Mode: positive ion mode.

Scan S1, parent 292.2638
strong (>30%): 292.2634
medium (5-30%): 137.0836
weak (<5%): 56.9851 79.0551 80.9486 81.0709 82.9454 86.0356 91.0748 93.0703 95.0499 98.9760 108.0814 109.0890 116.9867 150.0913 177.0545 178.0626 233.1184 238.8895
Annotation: Tentative composition C19H34NO+. Confidence 0.79. Collision energy 27.5.
Possible structures for C19H33NO [M+H]+ (probability): 4-ethoxy-N-undecylaniline, CCCCCCCCCCCNc1ccc(OCC)cc1: 16%; CC12CC(O)C3C(CCC4CCCCC43C)C1CCC2N: 6%; N-decyl-3-methoxy-2,4-dimethylaniline, CCCCCCCCCCNc1ccc(C)c(OC)c1C: 5%; not listed: 73%
Peaks: m/z 95.0499 C6H7O+ loss of C13H27N; m/z 108.0814 C7H10N+ loss of C12H24O; m/z 137.0836 C8H11NO+•; m/z 150.0913 C9H12NO+ loss of C10H22; m/z 292.2634 C19H34NO+ (precursor)

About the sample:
Study organism: Pinellia ternata
Instrument: Q Exactive
Dataset: Reference metabolome of Pinellia ternata, several tissues, redundant spectra removed
